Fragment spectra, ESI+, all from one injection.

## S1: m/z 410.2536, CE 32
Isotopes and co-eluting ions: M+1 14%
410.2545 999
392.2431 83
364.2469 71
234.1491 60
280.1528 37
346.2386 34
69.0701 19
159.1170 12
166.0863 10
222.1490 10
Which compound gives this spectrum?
Likely formula C22H35NO6 ([M+H]+, ion C22H36NO6+). Confidence 0.85. RT = 448 s.
Fragment ions: 410.2545 C22H36NO6+ precursor; 392.2431 C22H34NO5+ (H2O lost); 346.2386 C21H32NO3+ (CH2O2 + H2O lost); 234.1491 C14H20NO2+; 222.1490 C13H20NO2+; 166.0863 C9H12NO2+; 159.1170 C12H15+; 69.0701 C5H9+

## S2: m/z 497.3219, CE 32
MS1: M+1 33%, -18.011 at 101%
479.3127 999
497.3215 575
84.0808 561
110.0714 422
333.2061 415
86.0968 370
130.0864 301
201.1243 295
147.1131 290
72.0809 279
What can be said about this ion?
Best ion formula, uncertain: C26H45N2O7+. This scan alone may not settle the call. Confidence 0.81. RT = 449 s.
Fragment ions: 497.3215 C26H45N2O7+ precursor; 479.3127 C26H43N2O6+ (H2O lost); 333.2061 C20H29O4+; 201.1243 C9H17N2O3+; 147.1131 C6H15N2O2+; 130.0864 C6H12NO2+; 86.0968 C5H12N+; 84.0808 C5H10N+; 72.0809 C4H10N+

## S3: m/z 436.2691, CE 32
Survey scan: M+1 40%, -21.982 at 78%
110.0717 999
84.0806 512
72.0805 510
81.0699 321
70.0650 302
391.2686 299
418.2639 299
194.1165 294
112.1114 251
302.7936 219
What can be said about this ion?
Low-mass fragments fit 110.0717 C5H8N3+, 84.0806 C5H10N+, 81.0699 C6H9+, 72.0805 C4H10N+, 70.0650 C4H8N+. Often a marker: 110.0717 (histidine immonium), 84.0806 (lysine or pipecolate immonium), 70.0650 (proline immonium); isomers are possible. No formula scored well. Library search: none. RT = 449 s

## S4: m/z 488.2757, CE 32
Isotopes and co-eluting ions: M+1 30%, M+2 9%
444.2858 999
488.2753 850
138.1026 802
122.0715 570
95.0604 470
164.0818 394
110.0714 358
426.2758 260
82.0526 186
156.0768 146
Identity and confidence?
Best ion formula, uncertain: C26H38N3O6+. This ion alone may not settle the call. Confidence 0.89. RT = 449 s.
Fragment ions: 488.2753 C26H38N3O6+ precursor; 444.2858 C25H38N3O4+ (CO2 lost); 426.2758 C25H36N3O3+ (CH2O3 lost); 164.0818 C8H10N3O+; 156.0768 C6H10N3O2+; 138.1026 C7H12N3+; 122.0715 C6H8N3+; 110.0714 C5H8N3+; 95.0604 C5H7N2+

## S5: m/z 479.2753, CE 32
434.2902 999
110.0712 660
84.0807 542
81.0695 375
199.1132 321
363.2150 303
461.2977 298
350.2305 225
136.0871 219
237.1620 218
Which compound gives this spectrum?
Best ion formula, uncertain: C25H39N2O7+. This scan alone may not settle the call. The spectrum may be mixed. RT = 450 s

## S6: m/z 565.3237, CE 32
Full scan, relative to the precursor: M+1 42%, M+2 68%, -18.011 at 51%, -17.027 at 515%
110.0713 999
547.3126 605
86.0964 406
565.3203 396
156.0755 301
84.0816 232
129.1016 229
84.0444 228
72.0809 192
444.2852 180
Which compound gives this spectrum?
Precursor loses H2O to 547.3126. Low-mass fragments fit 110.0713 C5H8N3+, 86.0964 C5H12N+, 84.0444 C4H6NO+, 72.0809 C4H10N+. Often a marker: 110.0713 (histidine immonium), 86.0964 (leucine or isoleucine immonium), 84.0444 (glutamate or glutamine fragment); isomers are possible. No formula scored well. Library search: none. RT = 451 s

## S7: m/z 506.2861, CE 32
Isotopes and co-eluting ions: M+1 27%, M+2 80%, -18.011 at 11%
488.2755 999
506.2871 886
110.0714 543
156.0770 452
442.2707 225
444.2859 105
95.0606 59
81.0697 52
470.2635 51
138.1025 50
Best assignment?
Likely formula C26H39N3O7 ([M+H]+, ion C26H40N3O7+). Confidence 0.79. RT = 452 s.
Fragment ions: 506.2871 C26H40N3O7+ precursor; 488.2755 C26H38N3O6+ (H2O lost); 470.2635 C26H36N3O5+ (2 H2O lost); 444.2859 C25H38N3O4+ (CH2O3 lost); 442.2707 C25H36N3O4+ (CH2O2 + H2O lost); 156.0770 C6H10N3O2+; 138.1025 C7H12N3+; 110.0714 C5H8N3+; 95.0606 C5H7N2+; 81.0697 C6H9+

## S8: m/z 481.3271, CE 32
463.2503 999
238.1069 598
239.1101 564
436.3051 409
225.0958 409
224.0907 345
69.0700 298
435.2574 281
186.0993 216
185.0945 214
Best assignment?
Composition C26H45N2O6+; not identified further. This scan alone may not settle the call. The spectrum may be mixed. RT = 453 s

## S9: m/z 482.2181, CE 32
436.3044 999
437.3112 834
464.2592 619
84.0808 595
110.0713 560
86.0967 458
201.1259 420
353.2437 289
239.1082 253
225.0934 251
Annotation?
Low-mass fragments fit 110.0713 C5H8N3+, 86.0967 C5H12N+, 84.0808 C5H10N+. Often a marker: 110.0713 (histidine immonium), 86.0967 (leucine or isoleucine immonium), 84.0808 (lysine or pipecolate immonium); isomers are possible. No formula scored well. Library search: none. The spectrum may be mixed. RT = 454 s

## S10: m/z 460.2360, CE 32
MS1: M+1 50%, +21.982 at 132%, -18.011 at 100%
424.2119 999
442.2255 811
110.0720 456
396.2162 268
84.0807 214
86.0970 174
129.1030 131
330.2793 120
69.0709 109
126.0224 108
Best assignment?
Precursor loses H2O to 442.2255. Low-mass fragments fit 86.0970 C5H12N+, 84.0807 C5H10N+. Often a marker: 86.0970 (leucine or isoleucine immonium), 84.0807 (lysine or pipecolate immonium); isomers are possible. No formula scored well. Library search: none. RT = 454 s

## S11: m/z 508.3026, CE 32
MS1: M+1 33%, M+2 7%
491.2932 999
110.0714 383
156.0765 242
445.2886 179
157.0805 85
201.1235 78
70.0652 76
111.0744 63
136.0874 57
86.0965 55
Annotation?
Composition C26H42N3O7+; not identified further. This scan alone may not settle the call. Some main peaks are unassigned, so the spectrum may be mixed. RT = 454 s

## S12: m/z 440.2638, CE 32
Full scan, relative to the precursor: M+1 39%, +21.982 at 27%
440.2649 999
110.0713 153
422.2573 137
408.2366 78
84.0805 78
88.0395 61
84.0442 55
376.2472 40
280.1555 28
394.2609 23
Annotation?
Best ion formula, uncertain: C23H38NO7+. RT = 454 s

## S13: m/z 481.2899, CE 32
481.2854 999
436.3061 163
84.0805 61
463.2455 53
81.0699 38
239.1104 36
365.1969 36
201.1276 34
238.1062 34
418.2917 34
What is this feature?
Low-mass fragments fit 84.0805 C5H10N+, 81.0699 C6H9+. Often a marker: 84.0805 (lysine or pipecolate immonium); isomers are possible. No formula scored well. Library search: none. The spectrum may be mixed. RT = 455 s

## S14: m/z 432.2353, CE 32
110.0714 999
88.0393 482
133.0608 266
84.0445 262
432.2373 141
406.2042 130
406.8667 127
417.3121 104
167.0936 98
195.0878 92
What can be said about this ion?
Composition C22H35NNaO6+; not identified further. This scan alone may not settle the call. The spectrum may be mixed. RT = 455 s

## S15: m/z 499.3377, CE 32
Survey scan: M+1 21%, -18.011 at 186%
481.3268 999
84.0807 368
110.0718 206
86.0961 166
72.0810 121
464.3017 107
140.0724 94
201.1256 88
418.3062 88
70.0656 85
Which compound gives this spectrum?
Best ion formula, uncertain: C26H47N2O7+. Confidence 0.59. RT = 456 s.
Fragment ions: 481.3268 C26H45N2O6+ (H2O lost); 464.3017 C26H42NO6+ (H2O + NH3 lost); 86.0961 C5H12N+; 84.0807 C5H10N+; 72.0810 C4H10N+; 70.0656 C4H8N+

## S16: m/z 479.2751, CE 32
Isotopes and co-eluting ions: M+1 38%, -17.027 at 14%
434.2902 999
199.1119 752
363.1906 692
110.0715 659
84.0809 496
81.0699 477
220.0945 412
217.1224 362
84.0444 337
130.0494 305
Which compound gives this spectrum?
Best ion formula, uncertain: C25H39N2O7+. This scan alone may not settle the call. Confidence 0.79. RT = 456 s.
Fragment ions: 363.1906 C19H27N2O5+; 217.1224 C14H17O2+; 199.1119 C14H15O+; 130.0494 C5H8NO3+; 84.0809 C5H10N+; 84.0444 C4H6NO+; 81.0699 C6H9+

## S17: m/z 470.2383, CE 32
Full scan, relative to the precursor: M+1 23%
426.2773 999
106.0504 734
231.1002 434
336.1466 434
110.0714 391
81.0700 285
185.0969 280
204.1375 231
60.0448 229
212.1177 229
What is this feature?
Best ion formula, uncertain: C23H36NO9+. RT = 456 s

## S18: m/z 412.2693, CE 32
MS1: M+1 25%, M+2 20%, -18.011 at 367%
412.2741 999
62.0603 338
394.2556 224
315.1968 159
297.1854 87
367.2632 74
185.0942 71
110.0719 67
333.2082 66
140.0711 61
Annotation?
Low-mass fragments fit 140.0711 C7H10NO2+, 62.0603 C2H8NO+. No formula scored well. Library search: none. RT = 456 s

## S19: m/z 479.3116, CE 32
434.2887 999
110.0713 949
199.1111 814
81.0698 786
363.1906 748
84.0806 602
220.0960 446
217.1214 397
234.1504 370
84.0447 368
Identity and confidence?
Composition C26H43N2O6+; not identified further. This scan alone may not settle the call. Confidence 0.90. The spectrum may be mixed. RT = 456 s.
Fragment ions: 434.2887 C25H40NO5+ (CH3NO lost); 363.1906 C19H27N2O5+; 199.1111 C14H15O+; 84.0806 C5H10N+; 84.0447 C4H6NO+; 81.0698 C6H9+

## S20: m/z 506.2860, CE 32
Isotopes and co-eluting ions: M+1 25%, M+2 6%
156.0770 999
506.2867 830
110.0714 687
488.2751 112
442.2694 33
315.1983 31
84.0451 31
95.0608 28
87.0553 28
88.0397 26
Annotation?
Likely formula C26H39N3O7 ([M+H]+, ion C26H40N3O7+). Confidence 0.83. RT = 457 s.
Fragment ions: 506.2867 C26H40N3O7+ precursor; 488.2751 C26H38N3O6+ (H2O lost); 156.0770 C6H10N3O2+; 110.0714 C5H8N3+

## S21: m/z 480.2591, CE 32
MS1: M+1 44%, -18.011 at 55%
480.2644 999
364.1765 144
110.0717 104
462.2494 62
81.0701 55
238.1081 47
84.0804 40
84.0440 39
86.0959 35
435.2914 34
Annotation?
Precursor loses H2O to 462.2494. Low-mass fragments fit 110.0717 C5H8N3+, 86.0959 C5H12N+, 84.0804 C5H10N+, 84.0440 C4H6NO+, 81.0701 C6H9+. Often a marker: 110.0717 (histidine immonium), 86.0959 (leucine or isoleucine immonium), 84.0804 (lysine or pipecolate immonium); isomers are possible. No formula scored well. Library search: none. RT = 457 s

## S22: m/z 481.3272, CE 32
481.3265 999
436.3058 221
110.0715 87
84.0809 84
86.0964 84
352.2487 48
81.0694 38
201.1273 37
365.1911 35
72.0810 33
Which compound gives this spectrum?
Composition C26H45N2O6+; not identified further. This scan alone may not settle the call. Confidence 0.95. The spectrum may be mixed. RT = 457 s.
Fragment ions: 481.3265 C26H45N2O6+ precursor; 436.3058 C25H42NO5+ (CH3NO lost); 352.2487 C20H34NO4+; 201.1273 C14H17O+; 86.0964 C5H12N+; 84.0809 C5H10N+; 81.0694 C6H9+; 72.0810 C4H10N+

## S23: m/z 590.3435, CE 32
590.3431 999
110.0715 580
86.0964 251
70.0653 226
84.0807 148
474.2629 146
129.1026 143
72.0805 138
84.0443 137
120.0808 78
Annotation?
Ranked ion formulas (unconfirmed): C31H48N3O8+ (97% of fragment height). If right, neutral C31H47N3O8, [M+H]+. If C31H48N3O8+: assigned ions: 474.2629 C30H36NO4+, 129.1026 C6H13N2O+, 120.0808 C8H10N+, 110.0715 C5H8N3+, 86.0964 C5H12N+, 84.0807 C5H10N+, 84.0443 C4H6NO+, 72.0805 C4H10N+, 70.0653 C4H8N+. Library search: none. The spectrum may be mixed. RT = 458 s

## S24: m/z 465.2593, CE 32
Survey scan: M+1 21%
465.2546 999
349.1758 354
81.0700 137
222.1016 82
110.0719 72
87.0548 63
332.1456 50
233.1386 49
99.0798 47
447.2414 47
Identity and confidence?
Low-mass fragments fit 87.0548 C3H7N2O+, 81.0700 C6H9+. No formula scored well. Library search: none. RT = 458 s

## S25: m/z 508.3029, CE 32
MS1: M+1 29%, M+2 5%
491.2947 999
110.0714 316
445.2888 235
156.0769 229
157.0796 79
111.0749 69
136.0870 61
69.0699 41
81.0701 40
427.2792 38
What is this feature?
Composition C26H42N3O7+; not identified further. This scan alone may not settle the call. RT = 458 s

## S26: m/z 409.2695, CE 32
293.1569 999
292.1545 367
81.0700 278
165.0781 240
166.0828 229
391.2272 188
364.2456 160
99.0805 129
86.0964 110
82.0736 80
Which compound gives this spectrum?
Composition C22H37N2O5+; not identified further. This scan alone may not settle the call. Confidence 0.93. The spectrum may be mixed. RT = 460 s.
Fragment ions: 292.1545 C16H22NO4+; 165.0781 C9H11NO2+•; 99.0805 C6H11O+; 86.0964 C5H12N+; 81.0700 C6H9+

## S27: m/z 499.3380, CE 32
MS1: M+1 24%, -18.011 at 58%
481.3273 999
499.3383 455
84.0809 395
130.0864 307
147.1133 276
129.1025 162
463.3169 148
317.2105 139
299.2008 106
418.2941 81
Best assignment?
Likely formula C26H46N2O7 ([M+H]+, ion C26H47N2O7+). Confidence 0.79. RT = 460 s.
Fragment ions: 499.3383 C26H47N2O7+ precursor; 481.3273 C26H45N2O6+ (H2O lost); 463.3169 C26H43N2O5+ (2 H2O lost); 418.2941 C25H40NO4+ (CH7NO3 lost); 147.1133 C6H15N2O2+; 130.0864 C6H12NO2+; 129.1025 C6H13N2O+; 84.0809 C5H10N+

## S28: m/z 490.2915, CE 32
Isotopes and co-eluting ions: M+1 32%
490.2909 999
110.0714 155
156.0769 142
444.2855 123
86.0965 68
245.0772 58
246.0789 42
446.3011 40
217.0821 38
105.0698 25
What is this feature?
Likely formula C26H39N3O6 ([M+H]+, ion C26H40N3O6+). Class: Carboxylic acids and derivatives. This scan alone may not settle the call. Confidence 0.75. RT = 460 s.
Fragment ions: 490.2909 C26H40N3O6+ precursor; 446.3011 C25H40N3O4+ (CO2 lost); 444.2855 C25H38N3O4+ (CH2O2 lost); 246.0789 C16H10N2O+•; 245.0772 C9H13N2O6+; 217.0821 C8H13N2O5+; 156.0769 C6H10N3O2+; 110.0714 C5H8N3+; 105.0698 C8H9+; 86.0965 C5H12N+

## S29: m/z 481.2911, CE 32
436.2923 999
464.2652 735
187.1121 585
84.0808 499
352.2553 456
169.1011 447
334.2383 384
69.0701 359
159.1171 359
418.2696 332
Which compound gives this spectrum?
Best ion formula, uncertain: C25H41N2O7+. This scan alone may not settle the call. Confidence 0.88. The spectrum may be mixed. RT = 460 s.
Fragment ions: 464.2652 C25H38NO7+ (NH3 lost); 436.2923 C24H40N2O5+•; 334.2383 C20H32NO3+; 187.1121 C13H15O+; 169.1011 C13H13+; 159.1171 C12H15+; 84.0808 C5H10N+; 69.0701 C5H9+

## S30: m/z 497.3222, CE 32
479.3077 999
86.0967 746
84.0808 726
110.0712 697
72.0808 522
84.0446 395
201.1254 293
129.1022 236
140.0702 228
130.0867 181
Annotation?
Best ion formula, uncertain: C26H45N2O7+. This scan alone may not settle the call. Confidence 0.75. The spectrum may be mixed. RT = 461 s.
Fragment ions: 140.0702 C7H10NO2+; 130.0867 C6H12NO2+; 129.1022 C6H13N2O+; 86.0967 C5H12N+; 84.0808 C5H10N+; 84.0446 C4H6NO+; 72.0808 C4H10N+

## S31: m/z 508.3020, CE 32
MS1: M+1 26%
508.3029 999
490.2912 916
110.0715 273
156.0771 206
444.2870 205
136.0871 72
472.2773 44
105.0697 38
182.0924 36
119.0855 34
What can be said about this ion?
Likely formula C26H41N3O7 ([M+H]+, ion C26H42N3O7+). Confidence 0.80. RT = 461 s.
Fragment ions: 508.3029 C26H42N3O7+ precursor; 490.2912 C26H40N3O6+ (H2O lost); 444.2870 C25H38N3O4+ (CH2O2 + H2O lost); 156.0771 C6H10N3O2+; 136.0871 C7H10N3+; 110.0715 C5H8N3+; 105.0697 C8H9+

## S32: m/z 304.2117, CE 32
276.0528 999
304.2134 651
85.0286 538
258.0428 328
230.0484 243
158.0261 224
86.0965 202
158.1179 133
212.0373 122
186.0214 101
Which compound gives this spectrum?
Best ion formula, uncertain: C15H30NO5+. Some main peaks are unassigned, so the spectrum may be mixed. The spectrum may be mixed. RT = 461 s

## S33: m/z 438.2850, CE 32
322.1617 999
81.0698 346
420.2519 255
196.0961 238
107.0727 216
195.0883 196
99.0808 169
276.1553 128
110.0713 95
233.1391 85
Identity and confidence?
Best ion formula, uncertain: C24H40NO6+. This scan alone may not settle the call. Confidence 0.69. The spectrum may be mixed. RT = 461 s.
Fragment ions: 420.2519 C24H36O6+•; 233.1391 C11H21O5+; 196.0961 C10H14NO3+; 195.0883 C10H13NO3+•; 107.0727 C7H9N+•; 99.0808 C6H11O+; 81.0698 C6H9+

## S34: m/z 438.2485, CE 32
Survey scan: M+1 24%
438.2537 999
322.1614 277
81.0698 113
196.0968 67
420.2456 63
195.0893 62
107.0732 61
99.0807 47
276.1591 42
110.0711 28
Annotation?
Low-mass fragments fit 110.0711 C5H8N3+, 99.0807 C6H11O+, 81.0698 C6H9+. No formula scored well. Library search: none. RT = 462 s

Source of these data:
Organism or sample type: Homo sapiens
MS platform: Thermo Q Exactive HF-X Orbitrap
Clinical group: normal semen quality
Material: seminal plasma
Birth outcome: Live birth
Sample: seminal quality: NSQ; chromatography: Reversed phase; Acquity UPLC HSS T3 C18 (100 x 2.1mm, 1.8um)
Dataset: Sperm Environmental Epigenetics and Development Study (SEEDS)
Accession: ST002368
